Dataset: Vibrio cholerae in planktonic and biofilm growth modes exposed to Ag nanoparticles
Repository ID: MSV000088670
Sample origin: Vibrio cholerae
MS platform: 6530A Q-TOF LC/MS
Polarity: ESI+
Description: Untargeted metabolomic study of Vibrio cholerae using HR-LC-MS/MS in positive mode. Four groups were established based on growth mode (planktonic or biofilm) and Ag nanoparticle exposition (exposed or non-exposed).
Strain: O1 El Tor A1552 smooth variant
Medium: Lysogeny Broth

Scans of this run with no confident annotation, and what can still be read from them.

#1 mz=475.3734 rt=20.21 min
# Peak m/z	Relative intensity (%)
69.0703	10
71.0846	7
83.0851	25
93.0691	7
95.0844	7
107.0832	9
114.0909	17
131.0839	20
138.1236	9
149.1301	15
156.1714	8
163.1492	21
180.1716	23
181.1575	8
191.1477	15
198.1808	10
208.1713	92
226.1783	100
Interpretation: By mass alone: 163.1492 C12H19+, 83.0851 C6H11+, 71.0846 C5H11+, 69.0703 C5H9+.

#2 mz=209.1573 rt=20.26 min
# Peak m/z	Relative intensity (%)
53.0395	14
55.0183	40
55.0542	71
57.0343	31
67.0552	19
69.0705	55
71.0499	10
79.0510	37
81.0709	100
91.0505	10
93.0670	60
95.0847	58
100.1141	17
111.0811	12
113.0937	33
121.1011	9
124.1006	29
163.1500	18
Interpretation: Unassigned.

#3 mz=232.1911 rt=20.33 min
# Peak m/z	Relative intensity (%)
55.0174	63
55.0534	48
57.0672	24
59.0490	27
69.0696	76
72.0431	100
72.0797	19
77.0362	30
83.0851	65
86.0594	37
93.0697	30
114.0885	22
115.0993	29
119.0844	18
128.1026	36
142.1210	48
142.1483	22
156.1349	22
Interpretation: Assigned ions: 72.0431 C3H6NO+, 69.0696 C5H9+. Likely formula C12H25NO3 ([M+H]+, ion C12H26NO3+).

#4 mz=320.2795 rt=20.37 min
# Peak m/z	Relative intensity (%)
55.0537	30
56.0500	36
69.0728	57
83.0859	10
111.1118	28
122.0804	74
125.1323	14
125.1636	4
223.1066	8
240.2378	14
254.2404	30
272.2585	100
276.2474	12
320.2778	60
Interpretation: The ion is C17H38NO4+. A better scan would help confirm this.

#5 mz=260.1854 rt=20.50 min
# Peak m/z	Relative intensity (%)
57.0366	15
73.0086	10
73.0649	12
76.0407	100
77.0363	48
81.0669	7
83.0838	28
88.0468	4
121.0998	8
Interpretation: The ion is C13H26NO4+. A better scan would help confirm this.

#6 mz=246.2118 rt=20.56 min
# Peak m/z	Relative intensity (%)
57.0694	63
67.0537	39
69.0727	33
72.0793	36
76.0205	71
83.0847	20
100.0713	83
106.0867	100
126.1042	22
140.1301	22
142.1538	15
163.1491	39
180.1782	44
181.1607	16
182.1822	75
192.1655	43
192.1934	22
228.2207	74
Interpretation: No confident match or formula.

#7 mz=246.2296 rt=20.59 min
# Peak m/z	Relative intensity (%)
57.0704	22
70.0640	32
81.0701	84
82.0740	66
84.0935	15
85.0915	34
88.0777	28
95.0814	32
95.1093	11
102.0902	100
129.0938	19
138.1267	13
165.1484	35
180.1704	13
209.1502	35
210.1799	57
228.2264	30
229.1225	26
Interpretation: Not annotated.

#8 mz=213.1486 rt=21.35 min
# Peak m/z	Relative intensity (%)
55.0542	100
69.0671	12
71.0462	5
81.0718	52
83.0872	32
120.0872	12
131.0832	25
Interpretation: Likely formula C12H20O3 ([M+H]+, ion C12H21O3+). Much of the strong signal is not assigned to this ion.

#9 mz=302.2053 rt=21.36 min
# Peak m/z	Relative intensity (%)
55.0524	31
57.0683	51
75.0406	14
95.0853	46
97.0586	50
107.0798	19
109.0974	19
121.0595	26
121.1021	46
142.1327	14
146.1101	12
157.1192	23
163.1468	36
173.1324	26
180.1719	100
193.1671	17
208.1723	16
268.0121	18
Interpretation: By mass alone: 142.1327 C7H16N3+, 95.0853 C7H11+.

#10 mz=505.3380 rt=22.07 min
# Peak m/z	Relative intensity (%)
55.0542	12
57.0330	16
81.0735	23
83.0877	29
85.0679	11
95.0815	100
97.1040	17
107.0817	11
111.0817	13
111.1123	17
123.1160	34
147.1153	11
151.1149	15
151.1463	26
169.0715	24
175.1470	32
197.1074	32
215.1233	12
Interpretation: By mass alone: 111.0817 C7H11O+, 57.0330 C3H5O+, 55.0542 C4H7+.

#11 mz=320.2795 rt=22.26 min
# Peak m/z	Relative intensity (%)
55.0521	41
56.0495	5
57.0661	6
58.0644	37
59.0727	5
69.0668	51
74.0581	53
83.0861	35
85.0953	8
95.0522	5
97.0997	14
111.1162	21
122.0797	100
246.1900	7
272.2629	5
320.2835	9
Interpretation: Tentative composition C17H38NO4+. A better scan would help confirm this. Much of the strong signal is not assigned to this ion.

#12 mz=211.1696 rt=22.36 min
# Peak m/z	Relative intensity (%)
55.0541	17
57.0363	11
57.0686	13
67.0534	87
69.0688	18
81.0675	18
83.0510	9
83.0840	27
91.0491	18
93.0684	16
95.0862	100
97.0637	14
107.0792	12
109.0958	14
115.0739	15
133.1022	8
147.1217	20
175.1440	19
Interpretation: Assigned ions: 95.0862 C7H11+, 69.0688 C5H9+, 67.0534 C5H7+. Likely formula C13H22O2 ([M+H]+, ion C13H23O2+).
Structure candidates for C13H22O2 [M+H]+, most likely first: 1,5-Dimethyl-1-vinylhex-4-enyl propionate, C=CC(C)(CCC=C(C)C)OC(=O)CC (18%); Bornyl propanoate, CCC(=O)OC1CC2CCC1(C)C2(C)C (6%); ethyl (2E)-3-ethyl-7-methylocta-2,6-dienoate, CCOC(=O)C=C(CC)CCC=C(C)C (4%); something else (72%)

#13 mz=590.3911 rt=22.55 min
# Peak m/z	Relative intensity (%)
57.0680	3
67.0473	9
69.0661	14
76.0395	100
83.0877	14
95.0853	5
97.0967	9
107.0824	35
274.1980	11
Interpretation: By mass alone: 95.0853 C7H11+, 76.0395 C2H6NO2+.

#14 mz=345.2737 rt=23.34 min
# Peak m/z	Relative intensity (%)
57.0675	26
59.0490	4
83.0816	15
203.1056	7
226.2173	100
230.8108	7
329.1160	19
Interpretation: Candidate ion formulas, none certain: C18H37N2O4+, score 0.09.

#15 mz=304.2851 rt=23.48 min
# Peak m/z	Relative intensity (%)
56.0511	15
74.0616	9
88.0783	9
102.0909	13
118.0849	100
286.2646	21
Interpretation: Fragments: 118.0849 C5H12NO2+, 102.0909 C5H12NO+. Tentative composition C17H38NO3+.

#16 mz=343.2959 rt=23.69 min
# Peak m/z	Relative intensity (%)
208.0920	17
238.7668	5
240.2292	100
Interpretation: The ion is C19H39N2O3+. Much of the strong signal is not assigned to this ion.

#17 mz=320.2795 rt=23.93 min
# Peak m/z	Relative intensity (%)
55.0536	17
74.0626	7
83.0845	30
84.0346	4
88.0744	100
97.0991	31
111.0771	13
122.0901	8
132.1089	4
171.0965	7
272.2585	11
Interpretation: By mass alone: 88.0744 C4H10NO+, 83.0845 C6H11+, 55.0536 C4H7+.

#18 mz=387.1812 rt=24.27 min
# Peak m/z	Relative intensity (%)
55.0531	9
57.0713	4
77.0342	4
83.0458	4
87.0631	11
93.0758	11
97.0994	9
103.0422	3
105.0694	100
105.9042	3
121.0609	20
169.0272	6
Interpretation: Tentatively Cc1ccc(C2OC3COC(c4ccc(C)cc4)OC3C(C(O)CO)O2)cc1 (C22H26O6, [M+H]+). A better scan would help confirm this.
Structure candidates for C22H26O6 [M+H]+, most likely first: Cc1ccc(C2OC3COC(c4ccc(C)cc4)OC3C(C(O)CO)O2)cc1 (60%); Cc1ccccc1C1OC2COC(c3ccccc3C)OC2C(C(O)CO)O1 (3%); something else (37%)

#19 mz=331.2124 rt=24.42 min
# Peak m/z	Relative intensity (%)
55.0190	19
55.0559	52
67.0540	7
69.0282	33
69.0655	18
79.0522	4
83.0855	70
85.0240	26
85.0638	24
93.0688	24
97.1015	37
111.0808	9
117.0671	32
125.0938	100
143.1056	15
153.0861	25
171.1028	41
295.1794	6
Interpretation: Tentative composition C17H31O6+. A better scan would help confirm this. Much of the strong signal is not assigned to this ion.

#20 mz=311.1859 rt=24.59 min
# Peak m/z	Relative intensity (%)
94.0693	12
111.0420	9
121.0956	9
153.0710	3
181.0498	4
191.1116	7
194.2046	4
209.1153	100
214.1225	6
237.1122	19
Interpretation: The ion is C17H27O5+. A better scan would help confirm this.

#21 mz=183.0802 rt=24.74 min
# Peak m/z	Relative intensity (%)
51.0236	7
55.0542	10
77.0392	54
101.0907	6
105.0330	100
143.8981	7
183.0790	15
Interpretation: Losses from the precursor: C6H6 to 105.0330. Fragments: 105.0330 C7H5O+, 77.0392 C6H5+, 51.0236 C4H3+. Tentatively Benzophenone, O=C(c1ccccc1)c1ccccc1 (C13H10O, [M+H]+). Class: Benzene and substituted derivatives.
Structure candidates for C13H10O [M+H]+, most likely first: Benzophenone, O=C(c1ccccc1)c1ccccc1 (61%); 2-cyclopenta-2,4-dien-1-ylidene-1-phenylethanone, O=C(C=C1C=CC=C1)c1ccccc1 (3%); something else (36%)

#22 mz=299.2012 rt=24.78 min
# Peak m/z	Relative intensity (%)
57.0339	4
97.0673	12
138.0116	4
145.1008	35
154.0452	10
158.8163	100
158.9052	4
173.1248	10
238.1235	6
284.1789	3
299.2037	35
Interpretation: Tentative composition C20H27O2+. A better scan would help confirm this. Much of the strong signal is not assigned to this ion.

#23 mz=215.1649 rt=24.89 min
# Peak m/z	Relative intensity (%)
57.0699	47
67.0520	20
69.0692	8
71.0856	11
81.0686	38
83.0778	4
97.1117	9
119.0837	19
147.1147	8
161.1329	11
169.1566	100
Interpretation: Losses from the precursor: 3 H2O to 161.1329. Fragments: 81.0686 C6H9+, 57.0699 C4H9+. Likely formula C12H22O3 ([M+H]+, ion C12H23O3+).

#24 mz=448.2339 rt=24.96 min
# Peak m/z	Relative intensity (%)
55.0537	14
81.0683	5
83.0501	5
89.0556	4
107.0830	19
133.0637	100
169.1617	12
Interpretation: Likely formula C24H30O7 ([M+NH4]+, ion C24H34NO7+). A better scan would help confirm this.

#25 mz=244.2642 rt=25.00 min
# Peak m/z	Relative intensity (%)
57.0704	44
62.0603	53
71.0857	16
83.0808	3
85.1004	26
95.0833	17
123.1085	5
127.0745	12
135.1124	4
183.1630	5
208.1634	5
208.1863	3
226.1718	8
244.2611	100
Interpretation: Candidate ion formulas, none certain: C15H34NO+, score 0.75. Assuming C15H34NO+: fragment formulas: 85.1004 C6H13+, 62.0603 C2H8NO+, 57.0704 C4H9+.
